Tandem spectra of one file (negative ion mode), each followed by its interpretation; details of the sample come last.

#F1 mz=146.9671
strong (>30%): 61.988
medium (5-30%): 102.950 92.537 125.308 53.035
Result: Likely inorganic or metal-containing ion. A better scan would help confirm this. (p = 0.78) The spectrum may be mixed. tR 16.4 min. Energy setting: 53.

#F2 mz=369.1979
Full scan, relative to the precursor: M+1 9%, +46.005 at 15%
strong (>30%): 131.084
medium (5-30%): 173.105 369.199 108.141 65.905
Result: Tentative composition C12H26N8NaO4-. Another ion of the same compound would help confirm this. (p = 0.80). tR 16.5 min. Energy setting: 53.
Annotated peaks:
m/z 173.105 C6H13N4O2- (C6H13N4NaO2 lost)
m/z 369.199 C12H26N8NaO4- (precursor)

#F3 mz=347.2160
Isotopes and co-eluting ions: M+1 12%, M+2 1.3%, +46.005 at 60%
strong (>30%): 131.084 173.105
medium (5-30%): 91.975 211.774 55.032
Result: Tentative composition C12H27N8O4-. Another ion of the same compound would help confirm this. (p = 0.70). tR 16.5 min. Energy setting: 53.
Annotated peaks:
m/z 131.084 C5H11N2O2-
m/z 173.105 C6H13N4O2- (C6H14N4O2 lost)

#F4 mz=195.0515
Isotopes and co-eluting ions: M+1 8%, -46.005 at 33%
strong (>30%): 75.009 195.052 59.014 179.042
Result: Tentative composition C7H7N4O3-. A better scan would help confirm this. (p = 0.90). tR 16.3 min. Energy setting: 53.
Annotated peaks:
m/z 59.014 C2H3O2- (C5H4N4O lost)
m/z 75.009 C2H3O3- (C5H4N4 lost)
m/z 195.052 C7H7N4O3- (precursor)

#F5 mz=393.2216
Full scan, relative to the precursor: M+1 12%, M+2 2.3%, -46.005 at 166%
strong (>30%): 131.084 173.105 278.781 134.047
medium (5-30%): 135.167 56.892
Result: Tentative composition C13H29N8O6-. Another ion of the same compound would help confirm this. (p = 0.79). tR 16.5 min. Energy setting: 53.
Annotated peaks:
m/z 131.084 C5H11N2O2-
m/z 173.105 C6H13N4O2-

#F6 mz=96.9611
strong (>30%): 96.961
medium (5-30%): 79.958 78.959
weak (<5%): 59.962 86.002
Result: Likely inorganic or metal-containing ion. (p = 0.65). tR 16.3 min. Energy setting: 53.

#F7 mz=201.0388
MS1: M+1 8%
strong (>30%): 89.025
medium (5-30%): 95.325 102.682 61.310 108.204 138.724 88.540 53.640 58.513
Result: Tentative composition C7H6N4NaO2-. Another ion of the same compound would help confirm this. Much of the strong signal is not assigned to this ion. tR 16.4 min. Energy setting: 53.

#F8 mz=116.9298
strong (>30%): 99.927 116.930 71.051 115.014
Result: Likely inorganic or metal-containing ion. A better scan would help confirm this. (p = 0.78) The spectrum may be mixed. tR 16.4 min. Energy setting: 53.

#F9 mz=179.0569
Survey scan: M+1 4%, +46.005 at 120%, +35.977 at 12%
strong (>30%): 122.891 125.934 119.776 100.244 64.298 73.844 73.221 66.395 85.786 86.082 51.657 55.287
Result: Tentative composition C7H7N4O2-. A better scan would help confirm this. Much of the strong signal is not assigned to this ion. tR 16.4 min. Energy setting: 53.

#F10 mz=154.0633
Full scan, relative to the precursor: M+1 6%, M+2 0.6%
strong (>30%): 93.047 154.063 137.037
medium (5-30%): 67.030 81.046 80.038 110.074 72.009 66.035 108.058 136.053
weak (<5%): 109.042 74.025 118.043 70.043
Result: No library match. No confident formula. Mass differences fit NH3 to 137.037, CO2 to 110.074. tR 16.4 min. Energy setting: 53.

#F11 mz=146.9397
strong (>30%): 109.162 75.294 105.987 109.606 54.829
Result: Likely inorganic or metal-containing ion. A better scan would help confirm this. (p = 0.78). tR 16.5 min. Energy setting: 53.

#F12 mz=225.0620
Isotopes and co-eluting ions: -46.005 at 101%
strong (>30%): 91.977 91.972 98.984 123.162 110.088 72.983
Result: Tentative composition C8H9N4O4-. Another ion of the same compound would help confirm this. Much of the strong signal is not assigned to this ion. tR 16.5 min. Energy setting: 53.

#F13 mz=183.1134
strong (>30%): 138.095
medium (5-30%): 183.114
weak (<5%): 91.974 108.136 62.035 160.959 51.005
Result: Ion C9H15N2O2-, likely [M-H]- of C9H16N2O2; structure open. Much of the strong signal is not assigned to this ion. tR 16.4 min. Energy setting: 53.

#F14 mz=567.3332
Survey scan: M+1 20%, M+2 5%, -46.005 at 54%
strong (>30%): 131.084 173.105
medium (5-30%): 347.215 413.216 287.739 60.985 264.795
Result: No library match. Formula candidates: C25H52N4O6PS- (score 0.31, explains 78%). tR 16.5 min. Energy setting: 53.

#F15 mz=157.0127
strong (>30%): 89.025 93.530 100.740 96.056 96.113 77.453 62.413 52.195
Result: Tentative composition C5H2N4NaO-. Another ion of the same compound would help confirm this. Much of the strong signal is not assigned to this ion. tR 16.4 min. Energy setting: 53.

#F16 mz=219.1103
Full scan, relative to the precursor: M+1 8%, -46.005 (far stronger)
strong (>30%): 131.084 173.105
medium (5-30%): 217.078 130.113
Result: Tentative composition C7H15N4O4-. Another ion of the same compound would help confirm this. (p = 0.70). tR 16.4 min. Energy setting: 53.
Annotated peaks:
m/z 131.084 C5H11N2O2- (C2H4N2O2 lost)
m/z 173.105 C6H13N4O2- (CH2O2 lost)

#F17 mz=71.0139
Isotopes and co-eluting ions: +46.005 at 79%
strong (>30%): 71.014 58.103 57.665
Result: Tentative composition C3H3O2-. Another ion of the same compound would help confirm this. tR 16.3 min. Energy setting: 53.

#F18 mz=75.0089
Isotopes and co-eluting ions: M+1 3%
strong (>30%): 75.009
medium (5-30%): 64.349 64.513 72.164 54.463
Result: The ion is C2H3O3-. A better scan would help confirm this. tR 16.5 min. Energy setting: 53.

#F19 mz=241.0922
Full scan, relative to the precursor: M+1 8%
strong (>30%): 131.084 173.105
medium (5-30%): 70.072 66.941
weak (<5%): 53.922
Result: Tentative composition C8H17O8-. Much of the strong signal is not assigned to this ion. tR 16.4 min. Energy setting: 53.

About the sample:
Source: Rattus norvegicus
Acquired on: Thermo Q Exactive Orbitrap
Material: serum
Treatment: fluoxetine
Health: control (group housed)
Time: 3 weeks treatment
Dose: 15 mg/kg/day
Run details: group: Control
Project: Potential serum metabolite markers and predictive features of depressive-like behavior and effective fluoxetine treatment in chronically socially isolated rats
